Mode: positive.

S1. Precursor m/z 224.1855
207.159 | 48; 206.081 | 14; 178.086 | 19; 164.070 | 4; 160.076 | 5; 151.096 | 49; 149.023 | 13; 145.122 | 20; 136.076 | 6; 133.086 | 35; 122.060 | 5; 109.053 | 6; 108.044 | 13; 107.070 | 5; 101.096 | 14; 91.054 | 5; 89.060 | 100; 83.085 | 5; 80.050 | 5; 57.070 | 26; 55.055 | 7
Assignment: No confident match or formula. Eluted at 338 s.

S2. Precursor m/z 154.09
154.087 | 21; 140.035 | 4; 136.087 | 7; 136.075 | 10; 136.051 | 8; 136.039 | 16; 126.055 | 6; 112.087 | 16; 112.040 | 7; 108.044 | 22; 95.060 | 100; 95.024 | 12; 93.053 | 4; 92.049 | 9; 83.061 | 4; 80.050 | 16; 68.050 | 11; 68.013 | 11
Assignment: Unassigned. Eluted at 347 s.

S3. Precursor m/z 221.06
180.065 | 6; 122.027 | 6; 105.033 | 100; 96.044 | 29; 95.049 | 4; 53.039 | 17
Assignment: Small ions: 96.044 C5H6NO+, 53.039 C4H5+. Eluted at 346 s.

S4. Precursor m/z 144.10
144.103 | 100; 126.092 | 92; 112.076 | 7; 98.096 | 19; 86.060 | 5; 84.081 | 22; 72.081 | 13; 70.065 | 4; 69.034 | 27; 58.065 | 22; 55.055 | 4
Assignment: Small ions: 112.076 C6H10NO+, 86.060 C4H8NO+, 72.081 C4H10N+, 69.034 C4H5O+. Eluted at 344 s.

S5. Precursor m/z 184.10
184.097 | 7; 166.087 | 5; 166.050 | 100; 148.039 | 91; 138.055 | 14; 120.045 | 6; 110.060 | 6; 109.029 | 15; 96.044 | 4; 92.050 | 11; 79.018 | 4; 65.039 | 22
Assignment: Unassigned. Eluted at 335 s.

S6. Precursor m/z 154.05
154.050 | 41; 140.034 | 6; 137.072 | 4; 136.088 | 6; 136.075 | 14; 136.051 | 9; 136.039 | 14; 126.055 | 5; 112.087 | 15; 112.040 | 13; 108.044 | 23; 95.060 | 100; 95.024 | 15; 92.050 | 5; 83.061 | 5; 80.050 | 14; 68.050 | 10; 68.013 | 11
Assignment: Small ions: 112.040 C5H6NO2+, 108.044 C6H6NO+, 95.024 C4H3N2O+, 92.050 C6H6N+, 80.050 C5H6N+, 68.050 C4H6N+, 68.013 C3H2NO+. Eluted at 342 s.

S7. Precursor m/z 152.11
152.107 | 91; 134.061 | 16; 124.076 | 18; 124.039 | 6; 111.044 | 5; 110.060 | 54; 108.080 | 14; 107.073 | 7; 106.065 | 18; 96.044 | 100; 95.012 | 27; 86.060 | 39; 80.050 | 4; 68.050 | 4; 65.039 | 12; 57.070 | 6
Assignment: No annotation. Eluted at 346 s.

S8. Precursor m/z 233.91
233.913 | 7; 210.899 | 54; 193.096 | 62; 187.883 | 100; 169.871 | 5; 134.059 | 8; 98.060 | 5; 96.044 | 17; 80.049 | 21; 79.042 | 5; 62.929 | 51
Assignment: Reads as inorganic or metal-containing ion. A better scan would help confirm this. Eluted at 336 s.

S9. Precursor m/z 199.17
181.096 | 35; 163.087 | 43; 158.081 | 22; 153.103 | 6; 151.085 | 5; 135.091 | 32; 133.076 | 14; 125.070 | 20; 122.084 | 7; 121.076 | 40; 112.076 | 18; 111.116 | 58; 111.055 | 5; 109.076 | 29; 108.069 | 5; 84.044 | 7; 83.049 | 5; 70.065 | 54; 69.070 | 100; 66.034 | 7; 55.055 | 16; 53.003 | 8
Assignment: Small ions: 83.049 C5H7O+, 69.070 C5H9+, 55.055 C4H7+. Eluted at 346 s.

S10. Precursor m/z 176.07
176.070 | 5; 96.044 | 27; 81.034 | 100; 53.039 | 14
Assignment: Small ions: 96.044 C5H6NO+, 81.034 C5H5O+, 53.039 C4H5+. Eluted at 338 s.

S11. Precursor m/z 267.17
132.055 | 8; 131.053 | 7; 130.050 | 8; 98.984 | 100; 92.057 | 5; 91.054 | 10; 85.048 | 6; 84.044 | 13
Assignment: Small ions: 130.050 C5H8NO3+, 91.054 C7H7+, 84.044 C4H6NO+. Eluted at 347 s.

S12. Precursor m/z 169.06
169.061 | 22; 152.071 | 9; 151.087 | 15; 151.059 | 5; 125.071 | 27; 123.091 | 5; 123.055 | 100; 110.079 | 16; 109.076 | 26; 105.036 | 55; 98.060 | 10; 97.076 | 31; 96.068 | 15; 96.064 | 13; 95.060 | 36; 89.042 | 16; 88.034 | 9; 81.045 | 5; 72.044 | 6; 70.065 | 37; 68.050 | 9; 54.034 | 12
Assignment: Small ions: 125.071 C6H9N2O+, 109.076 C6H9N2+, 98.060 C5H8NO+, 97.076 C5H9N2+, 95.060 C5H7N2+, 81.045 C4H5N2+, 72.044 C3H6NO+, 70.065 C4H8N+, 68.050 C4H6N+, 54.034 C3H4N+. Eluted at 340 s.

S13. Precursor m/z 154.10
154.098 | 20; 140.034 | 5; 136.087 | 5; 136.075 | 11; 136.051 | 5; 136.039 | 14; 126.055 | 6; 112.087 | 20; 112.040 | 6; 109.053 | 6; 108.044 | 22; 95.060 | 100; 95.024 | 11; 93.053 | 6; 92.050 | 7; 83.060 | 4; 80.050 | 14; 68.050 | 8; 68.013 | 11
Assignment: Unassigned. Eluted at 347 s.

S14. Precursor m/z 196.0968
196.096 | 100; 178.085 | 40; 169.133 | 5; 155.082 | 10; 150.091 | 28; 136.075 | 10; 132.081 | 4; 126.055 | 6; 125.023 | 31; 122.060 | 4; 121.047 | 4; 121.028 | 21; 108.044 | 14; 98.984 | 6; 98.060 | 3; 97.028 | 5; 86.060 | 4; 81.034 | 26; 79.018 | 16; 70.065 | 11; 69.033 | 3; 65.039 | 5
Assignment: Small ions: 155.082 C7H11N2O2+, 150.091 C9H12NO+, 136.075 C8H10NO+, 132.081 C9H10N+, 126.055 C6H8NO2+, 122.060 C7H8NO+, 121.028 C7H5O2+, 108.044 C6H6NO+, 98.060 C5H8NO+, 97.028 C5H5O2+, 86.060 C4H8NO+, 81.034 C5H5O+, 79.018 C5H3O+, 70.065 C4H8N+, 69.033 C4H5O+, 65.039 C5H5+. Eluted at 344 s.

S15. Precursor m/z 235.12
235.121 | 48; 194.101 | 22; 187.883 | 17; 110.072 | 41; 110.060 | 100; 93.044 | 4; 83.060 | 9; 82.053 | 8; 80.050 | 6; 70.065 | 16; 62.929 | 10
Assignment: Small ions: 110.060 C6H8NO+, 83.060 C4H7N2+, 80.050 C5H6N+, 70.065 C4H8N+. Eluted at 341 s.

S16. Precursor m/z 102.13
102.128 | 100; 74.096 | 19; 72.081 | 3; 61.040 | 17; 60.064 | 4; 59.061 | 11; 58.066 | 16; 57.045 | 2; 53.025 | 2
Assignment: Small ions: 58.066 C3H8N+. Eluted at 348 s.

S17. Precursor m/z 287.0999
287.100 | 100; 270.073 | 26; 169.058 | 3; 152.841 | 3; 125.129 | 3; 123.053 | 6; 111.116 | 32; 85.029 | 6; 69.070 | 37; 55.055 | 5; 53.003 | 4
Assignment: Small ions: 85.029 C4H5O2+, 69.070 C5H9+, 55.055 C4H7+. Eluted at 348 s.

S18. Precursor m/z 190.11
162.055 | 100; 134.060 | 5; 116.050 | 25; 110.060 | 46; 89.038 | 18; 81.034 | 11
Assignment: Small ions: 116.050 C8H6N+. Eluted at 335 s.

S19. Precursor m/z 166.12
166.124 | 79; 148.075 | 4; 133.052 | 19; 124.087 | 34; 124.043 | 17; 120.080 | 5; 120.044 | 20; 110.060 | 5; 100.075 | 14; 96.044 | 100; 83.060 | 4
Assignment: Small ions: 124.087 C6H10N3+, 100.075 C5H10NO+. Eluted at 339 s.

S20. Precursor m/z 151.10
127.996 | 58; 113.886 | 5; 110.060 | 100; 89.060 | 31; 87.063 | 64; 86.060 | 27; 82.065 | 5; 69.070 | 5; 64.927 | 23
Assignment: Small ions: 110.060 C6H8NO+, 86.060 C4H8NO+, 82.065 C5H8N+. Eluted at 343 s.

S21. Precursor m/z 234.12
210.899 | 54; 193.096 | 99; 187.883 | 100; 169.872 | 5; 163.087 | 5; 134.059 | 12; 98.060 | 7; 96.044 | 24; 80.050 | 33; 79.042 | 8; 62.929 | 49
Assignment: Small ions: 98.060 C5H8NO+, 96.044 C5H6NO+, 80.050 C5H6N+. Eluted at 346 s.

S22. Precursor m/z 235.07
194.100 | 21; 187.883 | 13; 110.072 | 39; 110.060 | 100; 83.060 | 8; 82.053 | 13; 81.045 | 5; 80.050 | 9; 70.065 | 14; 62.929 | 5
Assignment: Small ions: 110.060 C6H8NO+, 83.060 C4H7N2+, 80.050 C5H6N+, 70.065 C4H8N+. Eluted at 349 s.

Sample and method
Organism or sample type: Homo sapiens
MS platform: Q Exactive
Clinical group: resistant hypertension patients
Material: urine
Extract: chloroform/methanol/water (1:3:1)
Smoking: Smoker
Method: pHILIC, Q Exactive, positive mode MS/MS
Dataset: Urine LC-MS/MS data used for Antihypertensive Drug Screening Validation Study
